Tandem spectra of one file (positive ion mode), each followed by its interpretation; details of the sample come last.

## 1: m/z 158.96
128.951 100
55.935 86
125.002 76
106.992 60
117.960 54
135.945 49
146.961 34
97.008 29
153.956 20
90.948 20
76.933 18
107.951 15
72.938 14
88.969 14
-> Reads as inorganic or metal-containing ion. RT 4.4 min.

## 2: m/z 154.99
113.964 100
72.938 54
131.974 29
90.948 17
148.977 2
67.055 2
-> Reads as inorganic or metal-containing ion. RT 4.4 min.

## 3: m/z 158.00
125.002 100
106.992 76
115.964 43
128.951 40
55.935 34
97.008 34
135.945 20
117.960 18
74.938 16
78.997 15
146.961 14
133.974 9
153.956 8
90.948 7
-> Reads as inorganic or metal-containing ion. RT 4.5 min.

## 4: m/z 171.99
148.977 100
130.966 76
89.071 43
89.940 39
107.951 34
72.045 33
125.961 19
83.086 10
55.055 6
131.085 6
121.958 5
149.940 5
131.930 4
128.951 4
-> Reads as inorganic or metal-containing ion. RT 4.5 min.

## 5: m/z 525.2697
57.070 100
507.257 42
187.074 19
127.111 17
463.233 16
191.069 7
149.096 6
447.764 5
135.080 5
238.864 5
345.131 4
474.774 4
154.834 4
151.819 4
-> By mass alone: 149.096 C10H13O+, 57.070 C4H9+. RT 4.5 min.

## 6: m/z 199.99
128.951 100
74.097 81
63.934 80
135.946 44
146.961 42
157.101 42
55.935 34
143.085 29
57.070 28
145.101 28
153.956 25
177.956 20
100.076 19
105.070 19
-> Reads as iron adduct ion (FeC4H13O3Cl+). RT 4.5 min.

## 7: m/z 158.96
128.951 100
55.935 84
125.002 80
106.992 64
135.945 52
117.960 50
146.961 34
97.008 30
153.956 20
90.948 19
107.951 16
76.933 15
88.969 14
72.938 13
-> Reads as inorganic or metal-containing ion. RT 4.5 min.

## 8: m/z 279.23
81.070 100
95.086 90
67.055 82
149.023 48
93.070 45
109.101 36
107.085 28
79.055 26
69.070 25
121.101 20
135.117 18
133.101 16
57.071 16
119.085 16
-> By mass alone: 135.117 C10H15+, 119.085 C9H11+, 107.085 C8H11+, 79.055 C6H7+, 69.070 C5H9+, 67.055 C5H7+, 57.071 C4H9+. RT 4.5 min.

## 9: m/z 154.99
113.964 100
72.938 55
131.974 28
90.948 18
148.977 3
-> Reads as inorganic or metal-containing ion. RT 4.5 min.

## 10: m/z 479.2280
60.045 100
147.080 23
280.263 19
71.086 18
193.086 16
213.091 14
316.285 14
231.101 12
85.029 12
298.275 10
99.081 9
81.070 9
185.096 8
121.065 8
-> By mass alone: 121.065 C8H9O+, 99.081 C6H11O+, 85.029 C4H5O2+, 81.070 C6H9+, 71.086 C5H11+, 60.045 C2H6NO+. RT 4.5 min.

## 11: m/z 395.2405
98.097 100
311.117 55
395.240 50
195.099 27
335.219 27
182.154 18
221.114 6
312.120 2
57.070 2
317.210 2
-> By mass alone: 98.097 C6H12N+. RT 4.5 min.

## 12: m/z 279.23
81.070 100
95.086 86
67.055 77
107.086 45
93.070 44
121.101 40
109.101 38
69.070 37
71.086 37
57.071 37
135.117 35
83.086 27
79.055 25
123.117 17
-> By mass alone: 135.117 C10H15+, 123.117 C9H15+, 121.101 C9H13+, 83.086 C6H11+, 79.055 C6H7+, 71.086 C5H11+, 69.070 C5H9+, 67.055 C5H7+, 57.071 C4H9+. RT 4.6 min.

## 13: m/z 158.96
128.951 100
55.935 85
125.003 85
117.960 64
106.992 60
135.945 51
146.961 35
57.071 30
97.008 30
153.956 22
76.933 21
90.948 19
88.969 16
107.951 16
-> Reads as calcium adduct ion (CaC4H2NO2Na+). RT 4.6 min.

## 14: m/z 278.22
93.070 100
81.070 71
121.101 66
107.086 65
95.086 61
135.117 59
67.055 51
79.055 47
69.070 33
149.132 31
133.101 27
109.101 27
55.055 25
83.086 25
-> Tentative composition C18H29O2+. The selected precursor is its M+1 isotope peak. RT 4.6 min.

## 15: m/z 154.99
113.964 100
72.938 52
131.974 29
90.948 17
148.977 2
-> Reads as inorganic or metal-containing ion. RT 4.6 min.

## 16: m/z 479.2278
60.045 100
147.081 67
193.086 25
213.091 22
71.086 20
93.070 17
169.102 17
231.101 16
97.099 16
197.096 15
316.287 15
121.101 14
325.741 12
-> By mass alone: 169.102 C13H13+, 121.101 C9H13+, 93.070 C7H9+, 71.086 C5H11+, 60.045 C2H6NO+. RT 4.6 min.

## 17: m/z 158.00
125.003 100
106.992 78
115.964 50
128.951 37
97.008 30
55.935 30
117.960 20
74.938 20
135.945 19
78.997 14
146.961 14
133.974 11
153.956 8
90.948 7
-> Reads as inorganic or metal-containing ion. RT 4.6 min.

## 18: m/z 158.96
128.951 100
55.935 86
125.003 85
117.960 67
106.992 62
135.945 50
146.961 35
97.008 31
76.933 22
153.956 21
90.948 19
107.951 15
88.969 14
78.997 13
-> Reads as inorganic or metal-containing ion. RT 4.6 min.

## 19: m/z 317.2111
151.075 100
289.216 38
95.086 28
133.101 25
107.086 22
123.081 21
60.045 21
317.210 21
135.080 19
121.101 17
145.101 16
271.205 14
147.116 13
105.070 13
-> By mass alone: 147.116 C11H15+, 145.101 C11H13+, 135.080 C9H11O+, 133.101 C10H13+, 123.081 C8H11O+, 121.101 C9H13+, 107.086 C8H11+, 105.070 C8H9+, 95.086 C7H11+, 60.045 C2H6NO+. RT 4.6 min.

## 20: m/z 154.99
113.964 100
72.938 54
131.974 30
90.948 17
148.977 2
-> Reads as inorganic or metal-containing ion. RT 4.6 min.

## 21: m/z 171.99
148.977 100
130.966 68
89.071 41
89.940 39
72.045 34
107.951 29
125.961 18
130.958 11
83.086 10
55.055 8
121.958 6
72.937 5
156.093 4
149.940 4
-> Reads as inorganic or metal-containing ion. RT 4.6 min.

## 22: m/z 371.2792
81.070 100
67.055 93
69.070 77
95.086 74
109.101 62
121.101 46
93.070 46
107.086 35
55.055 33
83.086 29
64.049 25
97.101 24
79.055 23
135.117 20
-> By mass alone: 135.117 C10H15+, 121.101 C9H13+, 109.101 C8H13+, 107.086 C8H11+, 97.101 C7H13+, 95.086 C7H11+, 93.070 C7H9+, 83.086 C6H11+, 81.070 C6H9+, 79.055 C6H7+, 69.070 C5H9+, 67.055 C5H7+, 55.055 C4H7+. RT 4.6 min.

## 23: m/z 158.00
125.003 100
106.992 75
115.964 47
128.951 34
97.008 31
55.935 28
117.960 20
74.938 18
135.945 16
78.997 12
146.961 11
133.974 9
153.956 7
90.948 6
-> Reads as inorganic or metal-containing ion. RT 4.6 min.

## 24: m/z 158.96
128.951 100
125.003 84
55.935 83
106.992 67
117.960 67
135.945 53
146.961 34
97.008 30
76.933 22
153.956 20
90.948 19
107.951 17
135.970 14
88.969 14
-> Reads as inorganic or metal-containing ion. RT 4.7 min.

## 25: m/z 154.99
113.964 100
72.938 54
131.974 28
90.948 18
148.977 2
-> Reads as inorganic or metal-containing ion. RT 4.7 min.

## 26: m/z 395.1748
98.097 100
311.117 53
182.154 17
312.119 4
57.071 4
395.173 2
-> By mass alone: 98.097 C6H12N+. RT 4.7 min.

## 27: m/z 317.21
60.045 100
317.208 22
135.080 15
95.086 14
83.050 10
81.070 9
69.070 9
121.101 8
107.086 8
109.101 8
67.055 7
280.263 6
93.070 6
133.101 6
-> By mass alone: 133.101 C10H13+, 121.101 C9H13+, 109.101 C8H13+, 107.086 C8H11+, 95.086 C7H11+, 93.070 C7H9+, 83.050 C5H7O+, 81.070 C6H9+, 69.070 C5H9+, 67.055 C5H7+, 60.045 C2H6NO+. RT 4.7 min.

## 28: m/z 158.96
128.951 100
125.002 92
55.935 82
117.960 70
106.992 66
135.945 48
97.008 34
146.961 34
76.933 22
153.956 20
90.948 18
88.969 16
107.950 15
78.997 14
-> Reads as calcium adduct ion (CaC4H2NO2Na+). RT 4.7 min.

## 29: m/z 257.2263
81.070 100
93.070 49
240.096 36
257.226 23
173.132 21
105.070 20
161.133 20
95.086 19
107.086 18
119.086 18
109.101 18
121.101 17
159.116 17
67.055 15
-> By mass alone: 173.132 C13H17+, 161.133 C12H17+, 159.116 C12H15+, 121.101 C9H13+, 119.086 C9H11+, 109.101 C8H13+, 107.086 C8H11+, 105.070 C8H9+, 95.086 C7H11+, 93.070 C7H9+, 81.070 C6H9+, 67.055 C5H7+. RT 4.7 min.

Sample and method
Sample origin: Euphorbiaceae
MS platform: Q-Exactive Plus
Preparation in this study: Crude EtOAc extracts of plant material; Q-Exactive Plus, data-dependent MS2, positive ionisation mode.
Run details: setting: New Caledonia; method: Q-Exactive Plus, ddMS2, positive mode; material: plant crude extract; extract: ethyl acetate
Study: New Caledonian Euphorbiaceae part1
Tags: euphorbiaceae, new-caledonia
